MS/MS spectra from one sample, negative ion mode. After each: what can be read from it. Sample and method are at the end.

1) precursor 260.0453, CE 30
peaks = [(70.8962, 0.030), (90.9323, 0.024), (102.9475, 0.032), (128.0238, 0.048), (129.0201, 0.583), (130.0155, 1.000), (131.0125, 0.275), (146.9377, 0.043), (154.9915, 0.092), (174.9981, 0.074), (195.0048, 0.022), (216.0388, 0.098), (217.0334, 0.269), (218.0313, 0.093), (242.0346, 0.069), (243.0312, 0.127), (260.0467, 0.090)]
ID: Not annotated. tR 512 s.

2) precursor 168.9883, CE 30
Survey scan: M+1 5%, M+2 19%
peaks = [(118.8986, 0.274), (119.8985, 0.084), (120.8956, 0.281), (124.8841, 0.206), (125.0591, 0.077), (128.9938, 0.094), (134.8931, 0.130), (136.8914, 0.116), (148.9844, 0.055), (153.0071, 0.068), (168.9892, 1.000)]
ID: Likely inorganic or metal-containing ion. Estimated probability 0.80. tR 530 s.

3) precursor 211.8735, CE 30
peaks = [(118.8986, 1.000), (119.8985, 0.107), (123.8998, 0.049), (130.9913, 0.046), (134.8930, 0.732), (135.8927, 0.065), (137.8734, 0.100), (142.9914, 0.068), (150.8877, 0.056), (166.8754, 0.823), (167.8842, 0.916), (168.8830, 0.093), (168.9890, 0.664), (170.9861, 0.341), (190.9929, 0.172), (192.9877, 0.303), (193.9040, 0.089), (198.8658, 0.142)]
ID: Likely inorganic or metal-containing ion. Estimated probability 0.80. tR 528 s.

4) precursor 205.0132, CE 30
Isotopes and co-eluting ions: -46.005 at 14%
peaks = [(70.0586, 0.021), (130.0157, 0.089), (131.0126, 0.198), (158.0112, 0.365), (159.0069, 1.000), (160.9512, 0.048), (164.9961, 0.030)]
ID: Neutral losses: CH2O2 to 159.0069, C2H2O3 to 131.0126. Ranked ion formulas (unconfirmed): C5H6ClN4O3-, score 0.82. tR 520 s.

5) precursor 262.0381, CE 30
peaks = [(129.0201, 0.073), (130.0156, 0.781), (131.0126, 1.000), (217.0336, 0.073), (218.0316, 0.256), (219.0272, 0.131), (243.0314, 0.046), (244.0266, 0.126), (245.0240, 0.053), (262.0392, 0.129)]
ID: Likely metal adduct ion. Estimated probability 0.60. tR 530 s.

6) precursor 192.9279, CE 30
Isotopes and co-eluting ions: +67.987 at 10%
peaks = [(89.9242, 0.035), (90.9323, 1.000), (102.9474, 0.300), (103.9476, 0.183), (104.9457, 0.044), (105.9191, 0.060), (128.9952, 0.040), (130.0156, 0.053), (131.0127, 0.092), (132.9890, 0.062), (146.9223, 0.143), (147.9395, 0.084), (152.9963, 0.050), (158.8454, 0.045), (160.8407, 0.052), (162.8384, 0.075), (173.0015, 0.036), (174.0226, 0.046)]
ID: Likely inorganic or metal-containing ion. Estimated probability 0.80. tR 528 s.

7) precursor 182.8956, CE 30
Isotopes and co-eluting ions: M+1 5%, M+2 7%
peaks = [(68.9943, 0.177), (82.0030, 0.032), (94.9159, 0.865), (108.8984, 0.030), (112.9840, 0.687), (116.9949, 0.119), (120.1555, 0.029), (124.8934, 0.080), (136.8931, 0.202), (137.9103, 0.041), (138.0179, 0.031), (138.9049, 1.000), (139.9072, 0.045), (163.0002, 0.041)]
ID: Likely inorganic or metal-containing ion. Estimated probability 0.80. tR 515 s.

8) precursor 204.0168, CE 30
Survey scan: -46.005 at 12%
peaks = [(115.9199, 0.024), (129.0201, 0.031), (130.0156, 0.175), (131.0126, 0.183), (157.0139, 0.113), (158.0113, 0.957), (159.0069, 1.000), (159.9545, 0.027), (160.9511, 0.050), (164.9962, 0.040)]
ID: Neutral losses: CH2O2 to 158.0113, C2H2O3 to 130.0156. tR 524 s.

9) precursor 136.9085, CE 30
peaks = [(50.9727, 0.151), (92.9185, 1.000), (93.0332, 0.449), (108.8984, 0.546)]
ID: Likely inorganic or metal-containing ion. Estimated probability 0.80. tR 519 s.

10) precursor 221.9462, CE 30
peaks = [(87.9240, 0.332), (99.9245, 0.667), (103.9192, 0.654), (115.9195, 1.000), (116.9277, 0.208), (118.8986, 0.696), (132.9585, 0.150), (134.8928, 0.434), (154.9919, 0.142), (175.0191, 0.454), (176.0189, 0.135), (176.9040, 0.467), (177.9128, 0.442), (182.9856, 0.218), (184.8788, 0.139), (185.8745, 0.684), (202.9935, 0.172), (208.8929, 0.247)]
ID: Likely inorganic or metal-containing ion. Estimated probability 0.80. tR 522 s.

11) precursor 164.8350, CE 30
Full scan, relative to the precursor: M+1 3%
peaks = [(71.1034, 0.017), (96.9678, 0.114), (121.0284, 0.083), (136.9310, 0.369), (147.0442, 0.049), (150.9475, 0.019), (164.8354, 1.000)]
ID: Likely inorganic or metal-containing ion. A better scan would help confirm this. Estimated probability 0.78. tR 515 s.

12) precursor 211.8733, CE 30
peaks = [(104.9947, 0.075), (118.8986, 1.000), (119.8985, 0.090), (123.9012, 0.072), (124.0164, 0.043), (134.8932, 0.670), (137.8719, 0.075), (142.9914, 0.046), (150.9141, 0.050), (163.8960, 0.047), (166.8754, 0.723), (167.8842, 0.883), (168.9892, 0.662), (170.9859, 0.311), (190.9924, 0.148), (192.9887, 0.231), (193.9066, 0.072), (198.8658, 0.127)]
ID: Likely inorganic or metal-containing ion. Estimated probability 0.80. tR 517 s.

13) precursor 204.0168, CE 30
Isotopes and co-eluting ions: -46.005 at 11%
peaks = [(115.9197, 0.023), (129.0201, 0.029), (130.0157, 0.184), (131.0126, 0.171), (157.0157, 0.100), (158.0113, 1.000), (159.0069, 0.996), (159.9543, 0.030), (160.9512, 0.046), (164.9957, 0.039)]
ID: Neutral losses: CH2O2 to 158.0113, C2H2O3 to 130.0157. tR 514 s.

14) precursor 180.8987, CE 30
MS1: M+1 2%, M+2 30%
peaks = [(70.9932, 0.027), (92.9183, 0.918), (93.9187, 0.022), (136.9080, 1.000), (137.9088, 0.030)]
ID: Likely inorganic or metal-containing ion. Estimated probability 0.80. tR 522 s.

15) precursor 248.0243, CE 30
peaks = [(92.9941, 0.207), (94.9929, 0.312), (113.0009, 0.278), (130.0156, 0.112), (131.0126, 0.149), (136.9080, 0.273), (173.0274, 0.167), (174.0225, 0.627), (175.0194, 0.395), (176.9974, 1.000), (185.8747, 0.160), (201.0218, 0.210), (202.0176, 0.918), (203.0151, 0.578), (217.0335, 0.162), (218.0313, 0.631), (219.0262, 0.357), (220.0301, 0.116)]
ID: Neutral losses: CH2O2 to 202.0176, C2H2O3 to 174.0225. tR 523 s.

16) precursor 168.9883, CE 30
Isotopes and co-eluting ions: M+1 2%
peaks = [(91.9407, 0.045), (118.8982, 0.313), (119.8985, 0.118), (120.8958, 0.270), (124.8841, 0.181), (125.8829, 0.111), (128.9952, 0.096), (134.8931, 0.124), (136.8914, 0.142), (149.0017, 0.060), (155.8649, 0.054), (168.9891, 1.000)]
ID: Likely inorganic or metal-containing ion. Estimated probability 0.80. tR 518 s.

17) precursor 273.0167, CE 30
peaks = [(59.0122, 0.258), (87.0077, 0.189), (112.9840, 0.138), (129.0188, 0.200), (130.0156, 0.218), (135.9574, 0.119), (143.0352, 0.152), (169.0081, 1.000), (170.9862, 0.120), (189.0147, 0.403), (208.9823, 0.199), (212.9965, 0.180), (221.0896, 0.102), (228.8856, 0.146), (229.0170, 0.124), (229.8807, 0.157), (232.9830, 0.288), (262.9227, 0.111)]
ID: Not annotated. tR 517 s.

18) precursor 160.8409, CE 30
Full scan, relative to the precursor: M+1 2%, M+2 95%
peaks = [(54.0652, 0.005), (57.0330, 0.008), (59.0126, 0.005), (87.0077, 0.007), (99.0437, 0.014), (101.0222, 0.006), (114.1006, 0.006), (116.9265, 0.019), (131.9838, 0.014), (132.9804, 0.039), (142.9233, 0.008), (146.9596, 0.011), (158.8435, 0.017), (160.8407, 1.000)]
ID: Likely inorganic or metal-containing ion. Estimated probability 0.80. tR 522 s.

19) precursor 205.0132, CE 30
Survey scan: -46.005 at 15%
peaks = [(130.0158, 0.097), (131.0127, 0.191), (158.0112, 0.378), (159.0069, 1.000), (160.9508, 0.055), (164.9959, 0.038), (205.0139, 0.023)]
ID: Neutral losses: CH2O2 to 159.0069, C2H2O3 to 131.0127. Ranked ion formulas (unconfirmed): C5H6ClN4O3-, score 0.28. tR 530 s.

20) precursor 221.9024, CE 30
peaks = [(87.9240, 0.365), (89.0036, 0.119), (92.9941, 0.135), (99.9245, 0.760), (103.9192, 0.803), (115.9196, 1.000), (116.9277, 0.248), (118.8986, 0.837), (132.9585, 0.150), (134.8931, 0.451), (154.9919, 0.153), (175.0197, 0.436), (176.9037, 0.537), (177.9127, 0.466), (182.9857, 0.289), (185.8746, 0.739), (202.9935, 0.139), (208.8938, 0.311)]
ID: Likely inorganic or metal-containing ion. Estimated probability 0.80. tR 527 s.

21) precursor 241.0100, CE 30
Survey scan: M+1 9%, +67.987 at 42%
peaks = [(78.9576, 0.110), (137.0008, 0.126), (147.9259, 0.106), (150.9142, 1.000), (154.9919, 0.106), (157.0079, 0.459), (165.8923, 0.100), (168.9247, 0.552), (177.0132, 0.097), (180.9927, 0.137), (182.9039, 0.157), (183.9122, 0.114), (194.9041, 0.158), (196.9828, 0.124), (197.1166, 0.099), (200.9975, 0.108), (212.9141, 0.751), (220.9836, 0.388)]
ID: Composition C6H4F7O2-; not identified further. Much of the strong signal is not assigned to this ion. tR 516 s.

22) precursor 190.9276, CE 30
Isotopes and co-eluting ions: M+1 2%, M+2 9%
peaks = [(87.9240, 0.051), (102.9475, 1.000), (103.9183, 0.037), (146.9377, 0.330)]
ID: Likely inorganic or metal-containing ion. Estimated probability 0.80. tR 519 s.

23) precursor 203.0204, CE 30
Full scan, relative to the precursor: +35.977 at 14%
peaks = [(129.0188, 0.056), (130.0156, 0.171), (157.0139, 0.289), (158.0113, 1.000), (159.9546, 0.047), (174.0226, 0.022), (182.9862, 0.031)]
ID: Neutral losses: CH2O2 to 157.0139. tR 525 s.

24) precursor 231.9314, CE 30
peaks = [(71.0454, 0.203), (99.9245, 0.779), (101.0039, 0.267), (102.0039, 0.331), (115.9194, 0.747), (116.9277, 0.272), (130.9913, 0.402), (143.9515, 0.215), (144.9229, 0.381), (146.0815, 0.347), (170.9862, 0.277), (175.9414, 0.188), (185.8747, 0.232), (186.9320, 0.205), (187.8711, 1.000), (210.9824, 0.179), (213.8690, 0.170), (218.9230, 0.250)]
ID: Likely inorganic or metal-containing ion. Estimated probability 0.80. tR 525 s.

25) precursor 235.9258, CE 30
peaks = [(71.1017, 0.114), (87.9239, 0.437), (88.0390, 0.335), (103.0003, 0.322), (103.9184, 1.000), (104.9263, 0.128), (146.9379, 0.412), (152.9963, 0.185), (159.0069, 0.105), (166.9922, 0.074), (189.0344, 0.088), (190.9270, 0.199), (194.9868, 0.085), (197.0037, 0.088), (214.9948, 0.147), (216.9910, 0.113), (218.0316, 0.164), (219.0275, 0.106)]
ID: Likely inorganic or metal-containing ion. A better scan would help confirm this. Estimated probability 0.78. tR 528 s.

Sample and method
Source: Homo sapiens
Acquired on: Agilent 6545 QTOF
Study design: Metabolomic profiling of triple-negative breast cancer MDA-MB-231 cells with or without knockdown of the histone demethylase KDM2B. Control (empty vector) and shKDM2B cells were compared, with four biological replicates each, in positive and negative ionization modes.
Run details: material: breast cancer cells; genotype: control (empty vector); strain: MDA-MB-231; extract: 80% methanol; chromatography: Reversed phase; Agilent InfityLab Poroshell 120 SB-C18 (100 x 2.1mm, 2.7um)
Data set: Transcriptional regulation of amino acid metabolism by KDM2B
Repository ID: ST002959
